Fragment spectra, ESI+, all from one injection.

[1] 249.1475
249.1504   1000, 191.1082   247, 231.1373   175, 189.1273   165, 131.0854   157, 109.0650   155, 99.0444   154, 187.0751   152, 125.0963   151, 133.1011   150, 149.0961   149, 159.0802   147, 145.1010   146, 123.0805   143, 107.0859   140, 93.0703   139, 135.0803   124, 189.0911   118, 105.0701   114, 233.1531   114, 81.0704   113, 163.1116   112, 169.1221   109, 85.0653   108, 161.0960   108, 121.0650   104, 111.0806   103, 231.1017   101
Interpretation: Precursor loses H2O to 231.1373, C2H4O2 to 189.1273. By mass alone: 169.1221 C10H17O2+, 163.1116 C11H15O+, 149.0961 C10H13O+, 145.1010 C11H13+, 135.0803 C9H11O+, 133.1011 C10H13+, 131.0854 C10H11+, 125.0963 C8H13O+, 123.0805 C8H11O+, 121.0650 C8H9O+, 111.0806 C7H11O+, 109.0650 C7H9O+, 107.0859 C8H11+, 105.0701 C8H9+, 99.0444 C5H7O2+, 93.0703 C7H9+, 85.0653 C5H9O+, 81.0704 C6H9+. Formula: undetermined. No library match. Retention 167 s.

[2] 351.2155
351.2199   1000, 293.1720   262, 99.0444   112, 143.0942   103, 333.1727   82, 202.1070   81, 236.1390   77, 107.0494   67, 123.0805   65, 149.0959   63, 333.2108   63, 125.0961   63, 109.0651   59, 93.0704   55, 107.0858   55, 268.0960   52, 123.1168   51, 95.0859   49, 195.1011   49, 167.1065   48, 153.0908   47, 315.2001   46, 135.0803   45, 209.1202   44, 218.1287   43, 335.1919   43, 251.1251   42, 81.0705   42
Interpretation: By mass alone: 149.0959 C10H13O+, 135.0803 C9H11O+, 125.0961 C8H13O+, 123.1168 C9H15+, 123.0805 C8H11O+, 109.0651 C7H9O+, 107.0858 C8H11+, 107.0494 C7H7O+, 99.0444 C5H7O2+, 95.0859 C7H11+, 93.0704 C7H9+, 81.0705 C6H9+. Formula: undetermined. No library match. Retention 168 s.

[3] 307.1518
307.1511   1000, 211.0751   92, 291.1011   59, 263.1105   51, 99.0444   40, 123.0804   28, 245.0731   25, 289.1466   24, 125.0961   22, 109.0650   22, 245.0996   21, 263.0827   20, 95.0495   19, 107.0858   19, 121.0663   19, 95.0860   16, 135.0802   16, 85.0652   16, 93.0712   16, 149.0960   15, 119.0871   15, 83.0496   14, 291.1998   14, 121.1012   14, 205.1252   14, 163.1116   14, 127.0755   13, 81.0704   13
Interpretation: Tentative composition C15H24NaO5+. This scan alone may not settle the call. Retention 168 s.

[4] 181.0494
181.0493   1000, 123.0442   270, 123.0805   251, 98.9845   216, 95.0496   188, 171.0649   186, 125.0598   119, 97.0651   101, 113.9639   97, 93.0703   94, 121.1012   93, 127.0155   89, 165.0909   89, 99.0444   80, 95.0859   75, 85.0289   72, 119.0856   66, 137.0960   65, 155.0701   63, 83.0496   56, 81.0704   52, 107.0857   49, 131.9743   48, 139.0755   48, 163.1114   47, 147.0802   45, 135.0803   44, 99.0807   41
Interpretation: Tentatively Syringic acid, COc1cc(C(=O)O)cc(OC)c1O or a related isomer (C9H10O5, [M+H-H2O]+). Retention 169 s.

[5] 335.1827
335.1822   1000 = C17H28NaO5+ precursor, 251.1249   50 = C12H20NaO4+, 109.0662   28, 317.1778   28, 123.0805   25 = C8H11O+, 99.0444   24 = C5H7O2+, 125.0975   20, 207.1409   20, 95.0870   19, 107.0858   18 = C8H11+, 85.0652   18 = C5H9O+, 95.0495   17 = C6H7O+, 127.0752   16 = C7H11O2+, 119.0858   15 = C9H11+, 97.0651   15 = C6H9O+, 111.0806   14 = C7H11O+, 149.0980   14, 93.0703   14 = C7H9+, 81.0704   14 = C6H9+, 135.0821   13, 121.0412   13, 145.0860   13 = C7H13O3+, 145.1030   12, 121.1014   11 = C9H13+, 133.1028   11, 153.0929   11, 151.0758   10 = C9H11O2+, 113.0601   10 = C6H9O2+
Interpretation: C17H28NaO5+; most likely C17H28O5 as [M+Na]+. No structure assigned. This ion alone may not settle the call. Confidence 0.72. Retention 169 s.

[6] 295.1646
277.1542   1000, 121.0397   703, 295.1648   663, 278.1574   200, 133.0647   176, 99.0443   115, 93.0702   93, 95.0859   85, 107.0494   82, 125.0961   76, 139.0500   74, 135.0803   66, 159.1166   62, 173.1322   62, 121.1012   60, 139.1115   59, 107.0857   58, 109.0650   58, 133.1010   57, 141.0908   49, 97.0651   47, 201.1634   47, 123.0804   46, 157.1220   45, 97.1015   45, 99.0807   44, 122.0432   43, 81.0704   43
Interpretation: Likely metal adduct ion. Confidence 0.53. Retention 170 s.

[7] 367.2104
367.2090   1000 = C18H32NaO6+ precursor, 349.1987   130 = C18H30NaO5+, 350.2016   29, 99.0444   25 = C5H7O2+, 309.1664   21 = C15H26NaO5+, 109.0651   18 = C7H9O+, 251.1246   17 = C12H20NaO4+, 123.0806   16 = C8H11O+, 95.0495   15 = C6H7O+, 331.1904   15, 125.0962   15 = C8H13O+, 165.0911   14 = C10H13O2+, 183.1011   13 = C10H15O3+, 223.1314   13 = C11H20NaO3+, 153.0906   13 = C9H13O2+, 167.1065   13 = C10H15O2+, 107.0858   13 = C8H11+, 149.0961   13 = C10H13O+, 111.0806   12 = C7H11O+, 135.0803   12 = C9H11O+, 101.0600   11 = C5H9O2+, 93.0703   11 = C7H9+, 139.0751   11 = C8H11O2+, 139.0500   10, 127.0754   10 = C7H11O2+, 85.0651   10 = C5H9O+, 291.1567   10 = C15H24NaO4+, 137.0960   10 = C9H13O+
Interpretation: Tentative composition C18H32NaO6+. This scan alone may not settle the call. Confidence 0.68. Retention 171 s.

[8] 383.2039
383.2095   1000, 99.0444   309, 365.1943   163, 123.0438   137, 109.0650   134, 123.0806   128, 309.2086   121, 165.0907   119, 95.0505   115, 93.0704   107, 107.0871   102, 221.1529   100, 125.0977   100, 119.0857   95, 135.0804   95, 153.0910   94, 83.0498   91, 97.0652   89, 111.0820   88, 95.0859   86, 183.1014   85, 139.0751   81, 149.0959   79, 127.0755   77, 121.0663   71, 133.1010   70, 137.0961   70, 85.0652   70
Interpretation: Precursor loses H2O to 365.1943. Formula candidates: C18H32NaO7+ 0.67. If right, neutral C18H32O7, [M+Na]+. Assuming C18H32NaO7+: peaks explained: 365.1943 C18H30NaO6+, 221.1529 C14H21O2+, 183.1014 C10H15O3+, 165.0907 C10H13O2+, 153.0910 C9H13O2+, 149.0959 C10H13O+, 139.0751 C8H11O2+, 137.0961 C9H13O+, 135.0804 C9H11O+, 133.1010 C10H13+, 127.0755 C7H11O2+, 123.0806 C8H11O+, 123.0438 C7H7O2+, 119.0857 C9H11+, 109.0650 C7H9O+, 99.0444 C5H7O2+, 97.0652 C6H9O+, 95.0859 C7H11+, 93.0704 C7H9+, 85.0652 C5H9O+, 83.0498 C5H7O+. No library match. Retention 172 s.

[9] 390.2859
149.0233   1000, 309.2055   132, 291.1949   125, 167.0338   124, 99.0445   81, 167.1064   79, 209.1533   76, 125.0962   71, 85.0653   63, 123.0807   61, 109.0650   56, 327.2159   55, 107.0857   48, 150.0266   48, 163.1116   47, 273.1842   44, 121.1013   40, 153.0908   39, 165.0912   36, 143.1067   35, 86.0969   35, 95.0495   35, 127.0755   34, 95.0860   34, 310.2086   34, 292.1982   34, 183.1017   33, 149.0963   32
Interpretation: By mass alone: 125.0962 C8H13O+, 123.0807 C8H11O+, 109.0650 C7H9O+, 99.0445 C5H7O2+, 85.0653 C5H9O+. Formula: undetermined. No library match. Retention 173 s.

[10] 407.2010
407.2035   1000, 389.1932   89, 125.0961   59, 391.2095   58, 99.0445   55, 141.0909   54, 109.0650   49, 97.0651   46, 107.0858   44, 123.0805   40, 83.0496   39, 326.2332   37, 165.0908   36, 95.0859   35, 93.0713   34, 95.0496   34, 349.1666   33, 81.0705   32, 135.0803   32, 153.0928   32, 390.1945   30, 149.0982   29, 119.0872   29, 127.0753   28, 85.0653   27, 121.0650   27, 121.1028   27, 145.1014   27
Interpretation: By mass alone: 145.1014 C11H13+, 141.0909 C8H13O2+, 135.0803 C9H11O+, 127.0753 C7H11O2+, 125.0961 C8H13O+, 123.0805 C8H11O+, 121.0650 C8H9O+, 109.0650 C7H9O+, 107.0858 C8H11+, 99.0445 C5H7O2+, 97.0651 C6H9O+, 95.0859 C7H11+, 95.0496 C6H7O+, 85.0653 C5H9O+, 83.0496 C5H7O+, 81.0705 C6H9+. Formula: undetermined. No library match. Retention 173 s.

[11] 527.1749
181.0493   1000 = C9H9O4+, 185.0805   144 = C9H13O4+, 182.0527   124, 199.0598   65 = C9H11O5+, 325.0912   60 = C15H17O8+, 153.0545   59 = C8H9O3+, 155.0701   38
Interpretation: Tentatively COc1cc(C(=O)OCC2OC(Oc3cc(OC)c(OC)c(OC)c3)C(O)C(O)C2O)cc(OC)c1O or a related isomer (C24H30O13, [M+H]+). Class: Tannins. Confidence 0.53. Retention 175 s.
Ranked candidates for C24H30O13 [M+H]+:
- COc1cc(C(=O)OCC2OC(Oc3cc(OC)c(OC)c(OC)c3)C(O)C(O)C2O)cc(OC)c1O, p=12%
- COc1cc(OC)c(OC2OC(COC(=O)c3cc(OC)c(O)c(OC)c3)C(O)C(O)C2O)c(OC)c1 (in silico), p=4%
- other, p=84%

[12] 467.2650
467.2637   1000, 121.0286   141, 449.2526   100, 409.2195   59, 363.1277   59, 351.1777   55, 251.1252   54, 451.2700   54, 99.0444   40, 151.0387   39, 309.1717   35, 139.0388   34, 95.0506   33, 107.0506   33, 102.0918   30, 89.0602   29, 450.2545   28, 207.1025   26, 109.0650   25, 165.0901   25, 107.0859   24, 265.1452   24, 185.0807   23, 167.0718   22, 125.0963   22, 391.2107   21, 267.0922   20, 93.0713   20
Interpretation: By mass alone: 139.0388 C7H7O3+, 125.0963 C8H13O+, 109.0650 C7H9O+, 107.0859 C8H11+, 102.0918 C5H12NO+, 99.0444 C5H7O2+, 89.0602 C4H9O2+. Commonly read as 89.0602 (polyethylene glycol unit), though other structures fit. Formula: undetermined. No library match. Retention 177 s.

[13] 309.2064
291.1331   1000, 105.0338   432 = C7H5O+, 99.0444   388 = C5H7O2+, 107.0858   377 = C8H11+, 283.0259   345, 125.0961   313 = C8H13O+, 109.0650   298 = C7H9O+, 121.1012   251 = C9H13+, 123.0805   244 = C8H11O+, 93.0703   235 = C7H9+, 292.1363   226, 171.1164   226, 99.0807   224 = C6H11O+, 85.0653   218 = C5H9O+, 119.0856   214 = C9H11+, 95.0859   207 = C7H11+, 133.1012   203 = C10H13+, 127.1117   191 = C8H15O+, 105.0701   188 = C8H9+, 127.0754   177 = C7H11O2+, 81.0704   176 = C6H9+, 145.1010   165 = C11H13+, 149.0980   165, 143.1064   164 = C8H15O2+, 135.0803   163 = C9H11O+, 153.0907   159 = C9H13O2+, 163.1115   157 = C11H15O+, 291.2003   156
Interpretation: Ion formula C18H29O4+; adduct and structure open. This scan alone may not settle the call. Confidence 0.94. Retention 178 s.

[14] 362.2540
167.0701   1000 = C9H11O3+, 251.2002   740 = C16H27O2+, 326.2321   659 = C18H32NO4+, 76.0399   657 = C2H6NO2+, 95.0859   513 = C7H11+, 125.0961   503 = C8H13O+, 173.0808   501 = C8H13O4+, 107.0870   451, 81.0704   415 = C6H9+, 109.1014   396 = C8H13+, 93.0703   329 = C7H9+, 233.1896   310 = C16H25O+, 308.2218   289 = C18H30NO3+, 121.1013   285 = C9H13+, 99.0444   283 = C5H7O2+, 95.0496   275 = C6H7O+, 109.0650   274 = C7H9O+, 143.1065   221 = C8H15O2+, 243.1586   219 = C13H23O4+, 127.0754   210 = C7H11O2+, 85.0653   210 = C5H9O+, 135.1167   202 = C10H15+, 123.0806   195 = C8H11O+, 133.1011   191 = C10H13+, 215.1827   187, 149.0960   177 = C10H13O+, 111.0806   171 = C7H11O+, 97.1017   170 = C7H13+
Interpretation: C18H36NO6+; most likely C18H35NO6 as [M+H]+. No structure assigned. This scan alone may not settle the call. Confidence 0.88. Retention 180 s.
Ranked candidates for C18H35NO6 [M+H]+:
- O=C(O)CNC(=O)CCCCCCCC(O)C(O)CCCCCCO (in silico), p=13%
- other, p=87%

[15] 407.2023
407.2029   1000 = C20H32NaO7+ precursor, 251.1251   100 = C12H20NaO4+, 389.1925   76 = C20H30NaO6+, 125.0962   53 = C8H13O+, 99.0444   51 = C5H7O2+, 109.0651   47 = C7H9O+, 123.0807   44 = C8H11O+, 107.0858   42 = C8H11+, 95.0496   41 = C6H7O+, 95.0859   40 = C7H11+, 93.0704   35 = C7H9+, 135.0804   35 = C9H11O+, 391.2105   34, 163.1139   34, 153.0929   33, 149.0961   31 = C10H13O+, 81.0704   29 = C6H9+, 165.0908   29 = C10H13O2+, 121.0651   26 = C8H9O+, 137.0595   26 = C8H9O2+, 161.0964   26 = C11H13O+, 119.0872   25, 105.0714   25, 133.1028   24, 83.0505   24, 349.1614   24 = C17H26NaO6+, 151.0773   24, 167.0702   23 = C9H11O3+
Interpretation: C20H32NaO7+; most likely C20H32O7 as [M+Na]+. No structure assigned. This scan alone may not settle the call. Confidence 0.80. Retention 180 s.

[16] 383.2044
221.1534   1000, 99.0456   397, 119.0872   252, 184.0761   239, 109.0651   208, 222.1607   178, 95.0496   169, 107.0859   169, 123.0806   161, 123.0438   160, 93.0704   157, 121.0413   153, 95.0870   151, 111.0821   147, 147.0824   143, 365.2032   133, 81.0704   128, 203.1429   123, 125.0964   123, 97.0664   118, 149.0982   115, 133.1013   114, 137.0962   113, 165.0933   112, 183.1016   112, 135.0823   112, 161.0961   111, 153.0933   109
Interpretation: By mass alone: 137.0962 C9H13O+, 133.1013 C10H13+, 125.0964 C8H13O+, 123.0806 C8H11O+, 123.0438 C7H7O2+, 109.0651 C7H9O+, 107.0859 C8H11+, 95.0496 C6H7O+, 93.0704 C7H9+, 81.0704 C6H9+. Formula: undetermined. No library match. Retention 181 s.

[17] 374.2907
211.1327   1000, 275.2003   946 = C18H27O2+, 99.0444   829 = C5H7O2+, 293.2157   740, 123.0806   493 = C8H11O+, 153.0910   486 = C9H13O2+, 125.0962   479 = C8H13O+, 107.0858   401 = C8H11+, 127.0756   384 = C7H11O2+, 193.1586   366 = C13H21O+, 109.0651   346 = C7H9O+, 155.1065   339 = C9H15O2+, 149.0961   327 = C10H13O+, 183.1017   297 = C10H15O3+, 257.1901   296 = C18H25O+, 293.1792   274, 135.0822   265, 143.1065   265 = C8H15O2+, 311.2268   264, 109.1015   263 = C8H13+, 133.1028   263, 95.0860   255 = C7H11+, 127.1134   255, 276.2031   253, 93.0703   251 = C7H9+, 147.1168   251 = C11H15+, 193.1223   245 = C12H17O2+, 135.1169   243 = C10H15+
Interpretation: Tentative composition C20H40NO5+. The call may need more than this one scan. Confidence 0.51. Retention 181 s.

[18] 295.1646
277.1543   1000 = C15H21N2O3+, 295.1649   466 = C15H23N2O4+ precursor, 121.0397   378 = C6H5N2O+, 278.1574   216, 159.0551   52 = C9H7N2O+, 139.1116   42 = C9H15O+, 259.1438   34, 133.0647   31
Interpretation: Tentative composition C15H23N2O4+. This scan alone may not settle the call. Confidence 0.64. Retention 182 s.

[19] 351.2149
351.2141   1000 = C18H32NaO5+ precursor, 235.0939   49 = C11H16NaO4+, 333.2043   41 = C18H30NaO4+, 293.1770   35, 251.1251   30 = C12H20NaO4+, 293.1406   16, 99.0455   15, 109.0287   14 = C6H5O2+, 167.0695   13 = C9H11O3+, 109.0650   12 = C7H9O+, 107.0871   11, 123.0805   11 = C8H11O+, 335.1829   10 = C17H28NaO5+, 334.2063   10, 125.0962   9 = C8H13O+, 95.0860   9 = C7H11+, 135.0804   9 = C9H11O+, 207.1398   8, 163.1137   8, 95.0505   8, 93.0714   8, 127.0753   8 = C7H11O2+, 81.0712   8, 153.0910   8 = C9H13O2+, 145.1030   8, 165.0932   8, 125.0597   7 = C7H9O2+, 121.1027   7
Interpretation: Tentative composition C18H32NaO5+. Confidence 0.56. Retention 182 s.

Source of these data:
Species: Homo sapiens
Acquired on: Q Exactive
Preparation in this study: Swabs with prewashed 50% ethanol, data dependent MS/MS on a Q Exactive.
Extract: 50% ethanol swab
Material: skin or object surface swab
Title: MS Group 4 Person 4.1 through 4.4
MassIVE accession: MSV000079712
